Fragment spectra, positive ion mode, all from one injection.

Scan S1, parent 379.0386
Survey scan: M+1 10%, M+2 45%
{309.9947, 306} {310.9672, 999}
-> Reads as inorganic or metal-containing ion. A better scan would help confirm this. Estimated probability 0.78. RT = 52.1 min Collision energy 35.

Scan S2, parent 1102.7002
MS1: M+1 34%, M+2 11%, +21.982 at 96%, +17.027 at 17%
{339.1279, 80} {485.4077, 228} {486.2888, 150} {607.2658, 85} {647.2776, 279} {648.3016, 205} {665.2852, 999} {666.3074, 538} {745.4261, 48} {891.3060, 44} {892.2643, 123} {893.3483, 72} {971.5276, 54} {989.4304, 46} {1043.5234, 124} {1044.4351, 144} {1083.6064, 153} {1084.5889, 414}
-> [M+H]+ of C60H92N8O11; probably Aureobasidin A, CCC(C)C1NC(=O)C2CCCN2C(=O)C(Cc2ccccc2)N(C)C(=O)C(Cc2ccccc2)NC(=O)C(C(C)C)N(C)C(=O)C(C(C)CC)OC(=O)C(C(C)(C)O)N(C)C(=O)C(CC(C)C)NC(=O)C(C(C)C)N(C)C1=O or a near isomer. The selected precursor is its M+1 isotope peak. Estimated probability 0.84. RT = 56.9 min Collision energy 35.

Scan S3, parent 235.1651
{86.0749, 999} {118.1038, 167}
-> The ion is C10H23N2O4+. A better scan would help confirm this. Some main peaks are unassigned, so the spectrum may be mixed. The spectrum may be mixed. RT = 54.0 min Collision energy 35.

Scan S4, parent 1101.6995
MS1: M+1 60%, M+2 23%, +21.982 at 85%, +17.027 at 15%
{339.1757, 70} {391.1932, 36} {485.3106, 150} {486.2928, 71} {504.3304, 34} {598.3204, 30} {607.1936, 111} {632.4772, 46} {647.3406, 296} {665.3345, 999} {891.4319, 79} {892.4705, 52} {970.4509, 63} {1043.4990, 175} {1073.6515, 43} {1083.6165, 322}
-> Tentatively Aureobasidin A, CCC(C)C1NC(=O)C2CCCN2C(=O)C(Cc2ccccc2)N(C)C(=O)C(Cc2ccccc2)NC(=O)C(C(C)C)N(C)C(=O)C(C(C)CC)OC(=O)C(C(C)(C)O)N(C)C(=O)C(CC(C)C)NC(=O)C(C(C)C)N(C)C1=O or a related isomer (C60H92N8O11, [M+H]+). Estimated probability 0.56. RT = 56.5 min Collision energy 35.
Ranked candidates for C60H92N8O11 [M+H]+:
  Aureobasidin A, CCC(C)C1NC(=O)C2CCCN2C(=O)C(Cc2ccccc2)N(C)C(=O)C(Cc2ccccc2)NC(=O)C(C(C)C)N(C)C(=O)C(C(C)CC)OC(=O)C(C(C)(C)O)N(C)C(=O)C(CC(C)C)NC(=O)C(C(C)C)N(C)C1=O: 0.56
  not listed: 0.44

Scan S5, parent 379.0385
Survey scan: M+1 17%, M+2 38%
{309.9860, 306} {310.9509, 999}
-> Reads as inorganic or metal-containing ion. A better scan would help confirm this. Estimated probability 0.78. RT = 52.1 min Collision energy 35.

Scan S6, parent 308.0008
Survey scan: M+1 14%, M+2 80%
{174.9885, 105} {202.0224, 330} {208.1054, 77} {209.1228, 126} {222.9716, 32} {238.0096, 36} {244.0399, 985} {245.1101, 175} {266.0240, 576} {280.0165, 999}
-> Reads as inorganic or metal-containing ion. A better scan would help confirm this. Estimated probability 0.78. RT = 56.7 min Collision energy 35.

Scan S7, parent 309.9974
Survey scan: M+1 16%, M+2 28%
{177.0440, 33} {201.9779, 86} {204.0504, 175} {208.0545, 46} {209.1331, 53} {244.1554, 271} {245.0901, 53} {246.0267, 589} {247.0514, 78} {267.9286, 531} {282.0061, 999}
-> Reads as inorganic or metal-containing ion. A better scan would help confirm this. Estimated probability 0.78. RT = 56.5 min Collision energy 35.

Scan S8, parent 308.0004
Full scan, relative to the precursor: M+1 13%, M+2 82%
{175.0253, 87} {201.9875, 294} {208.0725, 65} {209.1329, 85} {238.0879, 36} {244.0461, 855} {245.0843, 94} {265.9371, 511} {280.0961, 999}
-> Reads as inorganic or metal-containing ion. A better scan would help confirm this. Estimated probability 0.78. RT = 56.1 min Collision energy 35.

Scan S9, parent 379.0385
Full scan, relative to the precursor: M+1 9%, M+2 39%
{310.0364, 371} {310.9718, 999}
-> Reads as inorganic or metal-containing ion. A better scan would help confirm this. Estimated probability 0.78. RT = 52.1 min Collision energy 35.

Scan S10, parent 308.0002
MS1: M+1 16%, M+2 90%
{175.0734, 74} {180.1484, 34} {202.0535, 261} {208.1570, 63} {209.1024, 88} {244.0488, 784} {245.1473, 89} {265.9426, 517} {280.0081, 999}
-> Reads as inorganic or metal-containing ion. A better scan would help confirm this. Estimated probability 0.78. RT = 55.3 min Collision energy 35.

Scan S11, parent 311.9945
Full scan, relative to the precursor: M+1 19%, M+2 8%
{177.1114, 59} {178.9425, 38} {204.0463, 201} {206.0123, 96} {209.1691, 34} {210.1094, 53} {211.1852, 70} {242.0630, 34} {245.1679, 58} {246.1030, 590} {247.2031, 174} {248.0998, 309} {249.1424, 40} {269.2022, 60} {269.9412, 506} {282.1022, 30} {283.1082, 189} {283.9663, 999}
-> Reads as inorganic or metal-containing ion. A better scan would help confirm this. Estimated probability 0.78. RT = 56.1 min Collision energy 35.

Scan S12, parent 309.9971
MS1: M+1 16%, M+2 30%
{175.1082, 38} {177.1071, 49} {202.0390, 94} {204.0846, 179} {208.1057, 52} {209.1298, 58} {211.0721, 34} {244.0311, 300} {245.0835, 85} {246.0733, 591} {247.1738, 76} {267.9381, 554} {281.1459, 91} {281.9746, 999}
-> Reads as inorganic or metal-containing ion. A better scan would help confirm this. Estimated probability 0.78. RT = 55.8 min Collision energy 35.

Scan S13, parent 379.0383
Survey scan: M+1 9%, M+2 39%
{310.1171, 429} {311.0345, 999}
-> Reads as inorganic or metal-containing ion. A better scan would help confirm this. Estimated probability 0.78. RT = 52.1 min Collision energy 35.

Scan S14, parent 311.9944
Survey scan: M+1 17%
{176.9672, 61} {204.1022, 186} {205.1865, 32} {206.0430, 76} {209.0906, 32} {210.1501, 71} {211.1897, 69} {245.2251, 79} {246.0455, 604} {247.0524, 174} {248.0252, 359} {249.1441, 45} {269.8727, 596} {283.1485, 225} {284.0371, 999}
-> Reads as inorganic or metal-containing ion. A better scan would help confirm this. Estimated probability 0.78. RT = 55.3 min Collision energy 35.

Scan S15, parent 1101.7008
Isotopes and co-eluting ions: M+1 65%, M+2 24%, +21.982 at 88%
{339.1701, 78} {485.2672, 169} {486.1858, 78} {504.2823, 39} {607.2788, 89} {632.2816, 39} {647.2845, 246} {665.2596, 999}(C32H37N6O10+) {745.4506, 31} {834.3978, 37} {891.2867, 78} {892.3638, 64} {970.2479, 35} {988.3865, 30} {1043.4794, 219} {1083.5625, 268}
-> Tentatively Aureobasidin A, CCC(C)C1NC(=O)C2CCCN2C(=O)C(Cc2ccccc2)N(C)C(=O)C(Cc2ccccc2)NC(=O)C(C(C)C)N(C)C(=O)C(C(C)CC)OC(=O)C(C(C)(C)O)N(C)C(=O)C(CC(C)C)NC(=O)C(C(C)C)N(C)C1=O or a related isomer (C60H92N8O11, [M+H]+). A better scan would help confirm this. Estimated probability 0.52. RT = 55.1 min Collision energy 35.
Ranked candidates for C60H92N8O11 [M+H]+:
  Aureobasidin A, CCC(C)C1NC(=O)C2CCCN2C(=O)C(Cc2ccccc2)N(C)C(=O)C(Cc2ccccc2)NC(=O)C(C(C)C)N(C)C(=O)C(C(C)CC)OC(=O)C(C(C)(C)O)N(C)C(=O)C(CC(C)C)NC(=O)C(C(C)C)N(C)C1=O: 0.52
  CCC(C)C1OC(=O)C(C(C)(C)O)N(C)C(=O)C(CC(C)C)NC(=O)C(C(C)C)N(C)C(=O)C(CC(C)C)NC(=O)C2CCCN2C(=O)C(Cc2ccccc2)N(C)C(=O)C(Cc2ccccc2)NC(=O)C(C(C)C)N(C)C1=O: 0.03
  not listed: 0.45

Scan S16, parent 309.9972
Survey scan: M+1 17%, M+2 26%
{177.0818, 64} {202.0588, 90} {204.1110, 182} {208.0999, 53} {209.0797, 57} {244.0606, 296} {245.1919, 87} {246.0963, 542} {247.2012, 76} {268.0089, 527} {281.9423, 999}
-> Reads as inorganic or metal-containing ion. A better scan would help confirm this. Estimated probability 0.78. RT = 55.2 min Collision energy 35.

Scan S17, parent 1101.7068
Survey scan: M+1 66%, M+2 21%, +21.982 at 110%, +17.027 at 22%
{339.3103, 42}(C19H39N4O+) {485.2847, 155} {486.2527, 50} {504.2554, 40} {607.2729, 77} {632.4404, 38} {647.2771, 273} {665.2294, 999}(C30H33N8O10+) {891.4019, 33} {892.3535, 58} {970.5476, 44}(C54H76N5O11+) {988.3667, 32} {1043.2902, 183} {1073.5945, 32} {1083.5276, 253}
-> Tentatively Aureobasidin A, CCC(C)C1NC(=O)C2CCCN2C(=O)C(Cc2ccccc2)N(C)C(=O)C(Cc2ccccc2)NC(=O)C(C(C)C)N(C)C(=O)C(C(C)CC)OC(=O)C(C(C)(C)O)N(C)C(=O)C(CC(C)C)NC(=O)C(C(C)C)N(C)C1=O or a related isomer (C60H92N8O11, [M+H]+). A better scan would help confirm this. Estimated probability 0.52. RT = 55.9 min Collision energy 35.
Ranked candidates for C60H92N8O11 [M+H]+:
  Aureobasidin A, CCC(C)C1NC(=O)C2CCCN2C(=O)C(Cc2ccccc2)N(C)C(=O)C(Cc2ccccc2)NC(=O)C(C(C)C)N(C)C(=O)C(C(C)CC)OC(=O)C(C(C)(C)O)N(C)C(=O)C(CC(C)C)NC(=O)C(C(C)C)N(C)C1=O: 0.52
  CCC(C)C1OC(=O)C(C(C)(C)O)N(C)C(=O)C(CC(C)C)NC(=O)C(C(C)C)N(C)C(=O)C(CC(C)C)NC(=O)C2CCCN2C(=O)C(Cc2ccccc2)N(C)C(=O)C(Cc2ccccc2)NC(=O)C(C(C)C)N(C)C1=O: 0.03
  not listed: 0.45

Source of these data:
Source given for the study: Brassica oleracea var. capitata
Acquired on: LTQ-FT (Thermo Fisher Scientific)
Sample metadata: cultivar: Kanpachi; tissue: leaf; organism: Brassica oleracea var. capitata
Study: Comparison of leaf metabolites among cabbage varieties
